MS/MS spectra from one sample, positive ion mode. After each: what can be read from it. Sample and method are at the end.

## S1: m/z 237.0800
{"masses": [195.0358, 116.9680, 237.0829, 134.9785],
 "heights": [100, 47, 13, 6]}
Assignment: Reads as calcium adduct ion (CaC8H21O3S+). (p = 0.93). Elutes at 68.2 min.

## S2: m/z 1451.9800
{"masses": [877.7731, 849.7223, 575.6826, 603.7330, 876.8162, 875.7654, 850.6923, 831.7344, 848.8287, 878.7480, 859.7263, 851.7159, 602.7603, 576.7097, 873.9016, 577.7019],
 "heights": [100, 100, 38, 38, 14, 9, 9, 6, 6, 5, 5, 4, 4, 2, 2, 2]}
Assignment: Tentative composition C79H146NaO17P2+. This scan alone may not settle the call. Much of the strong signal is not assigned to this ion. Elutes at 68.4 min.

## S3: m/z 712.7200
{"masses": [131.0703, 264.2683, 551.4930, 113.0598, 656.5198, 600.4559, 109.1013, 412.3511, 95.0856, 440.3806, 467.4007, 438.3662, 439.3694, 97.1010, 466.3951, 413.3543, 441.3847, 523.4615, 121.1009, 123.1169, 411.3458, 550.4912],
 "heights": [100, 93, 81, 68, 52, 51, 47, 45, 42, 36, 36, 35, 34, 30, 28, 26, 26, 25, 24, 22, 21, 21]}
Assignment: Low-mass fragments fit 123.1169 C9H15+, 121.1009 C9H13+, 109.1013 C8H13+, 97.1010 C7H13+, 95.0856 C7H11+. Formula: undetermined. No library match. Elutes at 66.6 min.

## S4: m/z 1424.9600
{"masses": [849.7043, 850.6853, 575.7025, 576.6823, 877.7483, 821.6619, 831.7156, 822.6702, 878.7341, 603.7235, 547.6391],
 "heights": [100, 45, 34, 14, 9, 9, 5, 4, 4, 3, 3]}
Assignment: Tentative composition C77H142NaO17P2+. The selected precursor is its M+1 isotope peak. Elutes at 66.4 min.

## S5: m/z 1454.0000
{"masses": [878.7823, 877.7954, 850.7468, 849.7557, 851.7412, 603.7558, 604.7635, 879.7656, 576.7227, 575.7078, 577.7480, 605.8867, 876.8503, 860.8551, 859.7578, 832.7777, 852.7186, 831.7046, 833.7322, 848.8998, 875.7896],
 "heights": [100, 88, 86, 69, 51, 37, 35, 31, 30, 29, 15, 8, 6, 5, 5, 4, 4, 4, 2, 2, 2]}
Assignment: Tentative composition C79H146NaO17P2+. The selected precursor is its M+2 isotope peak. Elutes at 67.5 min.

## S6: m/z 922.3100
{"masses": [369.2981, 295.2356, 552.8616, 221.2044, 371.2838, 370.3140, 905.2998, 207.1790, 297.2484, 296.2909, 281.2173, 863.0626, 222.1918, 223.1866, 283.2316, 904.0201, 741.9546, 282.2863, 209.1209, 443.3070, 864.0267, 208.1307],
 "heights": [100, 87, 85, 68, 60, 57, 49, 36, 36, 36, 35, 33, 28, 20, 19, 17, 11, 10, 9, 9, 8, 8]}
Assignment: Likely siloxane background ion. This scan alone may not settle the call. (p = 0.93). Elutes at 67.7 min.

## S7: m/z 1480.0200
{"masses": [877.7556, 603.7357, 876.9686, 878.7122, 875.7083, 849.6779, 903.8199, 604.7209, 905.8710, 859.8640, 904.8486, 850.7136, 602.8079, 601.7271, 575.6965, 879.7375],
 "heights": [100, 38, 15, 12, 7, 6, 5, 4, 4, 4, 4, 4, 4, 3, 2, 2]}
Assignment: Tentative composition C81H150NaO17P2+. This scan alone may not settle the call. Much of the strong signal is not assigned to this ion. Elutes at 67.7 min.

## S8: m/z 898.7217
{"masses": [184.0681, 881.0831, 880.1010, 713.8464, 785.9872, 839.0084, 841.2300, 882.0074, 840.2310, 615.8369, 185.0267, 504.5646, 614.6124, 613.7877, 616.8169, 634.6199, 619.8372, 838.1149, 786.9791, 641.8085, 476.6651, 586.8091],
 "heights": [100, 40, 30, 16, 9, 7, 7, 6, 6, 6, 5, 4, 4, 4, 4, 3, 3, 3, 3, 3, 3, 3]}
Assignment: Tentative composition C52H101NO8P+. Elutes at 68.5 min.

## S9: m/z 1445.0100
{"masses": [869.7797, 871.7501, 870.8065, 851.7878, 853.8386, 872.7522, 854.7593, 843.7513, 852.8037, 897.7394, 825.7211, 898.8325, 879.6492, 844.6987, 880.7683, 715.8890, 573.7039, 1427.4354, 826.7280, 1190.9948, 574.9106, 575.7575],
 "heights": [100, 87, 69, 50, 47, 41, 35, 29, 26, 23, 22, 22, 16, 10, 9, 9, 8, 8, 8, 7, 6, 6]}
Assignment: Tentative composition C79H148NO17P2+. This scan alone may not settle the call. Much of the strong signal is not assigned to this ion. Elutes at 65.5 min.

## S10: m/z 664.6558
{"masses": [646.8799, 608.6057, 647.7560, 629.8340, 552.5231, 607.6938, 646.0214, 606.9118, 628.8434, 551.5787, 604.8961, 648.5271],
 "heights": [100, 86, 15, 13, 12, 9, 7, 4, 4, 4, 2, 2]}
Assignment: Tentative composition C43H86NO3+. Another ion of the same compound would help confirm this. Elutes at 66.7 min.

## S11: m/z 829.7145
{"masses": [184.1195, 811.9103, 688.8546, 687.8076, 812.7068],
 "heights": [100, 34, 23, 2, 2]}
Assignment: A weak lead: SM 43:0;O3, C48H99N2O7P, [M+H-H2O]+. (p = 0.57). Elutes at 65.7 min.

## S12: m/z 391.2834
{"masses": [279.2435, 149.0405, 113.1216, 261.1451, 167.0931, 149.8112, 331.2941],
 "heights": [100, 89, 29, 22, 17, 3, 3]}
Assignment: Tentative composition C24H39O4+. This scan alone may not settle the call. Much of the strong signal is not assigned to this ion. Elutes at 70.6 min.

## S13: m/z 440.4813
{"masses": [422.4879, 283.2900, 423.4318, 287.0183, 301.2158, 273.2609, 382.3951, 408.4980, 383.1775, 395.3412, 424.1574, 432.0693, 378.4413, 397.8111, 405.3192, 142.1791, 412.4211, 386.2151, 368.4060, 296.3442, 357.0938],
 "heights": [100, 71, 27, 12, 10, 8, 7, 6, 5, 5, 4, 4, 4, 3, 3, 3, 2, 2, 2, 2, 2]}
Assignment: Tentative composition C29H62NO+. This scan alone may not settle the call. Much of the strong signal is not assigned to this ion. Elutes at 69.5 min.

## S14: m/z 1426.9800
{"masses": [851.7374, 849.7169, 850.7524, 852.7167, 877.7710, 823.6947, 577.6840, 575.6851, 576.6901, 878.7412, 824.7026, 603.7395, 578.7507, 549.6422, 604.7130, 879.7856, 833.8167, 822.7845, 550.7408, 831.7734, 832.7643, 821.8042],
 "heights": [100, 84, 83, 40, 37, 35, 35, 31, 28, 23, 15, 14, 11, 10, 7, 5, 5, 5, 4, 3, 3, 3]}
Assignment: Tentative composition C77H144NaO17P2+. The selected precursor is its M+1 isotope peak. Elutes at 66.7 min.

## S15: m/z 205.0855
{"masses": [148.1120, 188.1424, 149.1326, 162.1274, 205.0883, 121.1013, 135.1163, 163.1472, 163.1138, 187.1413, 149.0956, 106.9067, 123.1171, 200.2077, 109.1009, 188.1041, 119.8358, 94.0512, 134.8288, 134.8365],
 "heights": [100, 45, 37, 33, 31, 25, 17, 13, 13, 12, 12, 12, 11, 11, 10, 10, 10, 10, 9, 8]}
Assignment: Tentative composition C12H13O3+. This scan alone may not settle the call. Elutes at 67.5 min.

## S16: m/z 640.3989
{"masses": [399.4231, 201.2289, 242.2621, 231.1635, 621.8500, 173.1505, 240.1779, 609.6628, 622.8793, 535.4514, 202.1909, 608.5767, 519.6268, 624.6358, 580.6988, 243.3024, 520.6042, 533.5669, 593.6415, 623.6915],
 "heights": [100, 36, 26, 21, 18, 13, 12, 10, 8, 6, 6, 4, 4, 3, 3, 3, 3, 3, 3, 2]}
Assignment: Composition C42H50N5O+; not identified further. This scan alone may not settle the call. Elutes at 68.1 min.

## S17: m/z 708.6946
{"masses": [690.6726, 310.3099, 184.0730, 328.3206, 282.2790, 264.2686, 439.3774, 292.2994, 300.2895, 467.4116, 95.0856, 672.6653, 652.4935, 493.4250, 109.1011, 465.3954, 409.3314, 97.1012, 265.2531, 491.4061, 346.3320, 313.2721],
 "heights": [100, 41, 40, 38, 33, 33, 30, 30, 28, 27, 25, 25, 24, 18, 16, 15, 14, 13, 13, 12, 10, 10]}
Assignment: Low-mass fragments fit 109.1011 C8H13+, 97.1012 C7H13+, 95.0856 C7H11+. Formula: undetermined. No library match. Elutes at 65.9 min.

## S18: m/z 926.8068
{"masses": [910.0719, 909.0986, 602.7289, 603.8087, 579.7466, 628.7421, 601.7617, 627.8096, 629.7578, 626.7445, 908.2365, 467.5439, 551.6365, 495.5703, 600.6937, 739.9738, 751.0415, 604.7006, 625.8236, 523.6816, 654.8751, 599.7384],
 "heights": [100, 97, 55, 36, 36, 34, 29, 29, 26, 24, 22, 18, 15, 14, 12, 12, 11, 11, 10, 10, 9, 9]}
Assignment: Tentative composition C59H106NO6+. The selected precursor is its M+2 isotope peak. Elutes at 70.4 min.

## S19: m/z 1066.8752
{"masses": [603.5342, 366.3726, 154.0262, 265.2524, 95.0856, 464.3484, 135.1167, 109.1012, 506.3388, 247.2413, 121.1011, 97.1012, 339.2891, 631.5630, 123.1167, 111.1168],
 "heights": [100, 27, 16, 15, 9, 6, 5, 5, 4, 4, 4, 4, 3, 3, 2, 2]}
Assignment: Low-mass fragments fit 135.1167 C10H15+, 109.1012 C8H13+, 95.0856 C7H11+. Formula: undetermined. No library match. Elutes at 69.0 min.

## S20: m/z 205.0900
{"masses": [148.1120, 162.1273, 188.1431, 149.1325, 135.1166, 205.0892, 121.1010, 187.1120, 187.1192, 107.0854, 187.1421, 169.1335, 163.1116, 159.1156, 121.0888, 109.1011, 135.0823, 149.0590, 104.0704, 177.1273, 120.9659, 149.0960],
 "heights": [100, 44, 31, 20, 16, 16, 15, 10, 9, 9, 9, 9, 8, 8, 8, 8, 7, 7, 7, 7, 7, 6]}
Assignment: Low-mass fragments fit 109.1011 C8H13+. Formula: undetermined. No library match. Elutes at 68.5 min.

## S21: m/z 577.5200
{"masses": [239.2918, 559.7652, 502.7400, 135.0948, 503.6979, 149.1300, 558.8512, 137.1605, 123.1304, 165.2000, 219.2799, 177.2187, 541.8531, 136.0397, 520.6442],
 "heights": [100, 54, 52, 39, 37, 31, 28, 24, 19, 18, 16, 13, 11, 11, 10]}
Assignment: Composition C37H69O4+; not identified further. This scan alone may not settle the call. Elutes at 69.9 min.

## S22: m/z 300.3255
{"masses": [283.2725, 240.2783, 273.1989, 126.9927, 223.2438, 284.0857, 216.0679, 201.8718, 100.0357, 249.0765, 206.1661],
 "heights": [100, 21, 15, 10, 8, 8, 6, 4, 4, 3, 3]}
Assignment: Tentative composition C19H42NO+. Much of the strong signal is not assigned to this ion. Elutes at 69.1 min.

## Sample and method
Organism or sample type: Homo sapiens
MS platform: LTQ Orbitrap Velos
Study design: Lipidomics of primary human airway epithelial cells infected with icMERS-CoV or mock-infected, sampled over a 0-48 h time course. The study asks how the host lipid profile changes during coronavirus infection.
Treatment: icMERS-CoV infection
Method: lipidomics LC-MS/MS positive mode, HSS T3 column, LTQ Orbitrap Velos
Time: 0 h
Material: primary human airway epithelial cells
Dataset: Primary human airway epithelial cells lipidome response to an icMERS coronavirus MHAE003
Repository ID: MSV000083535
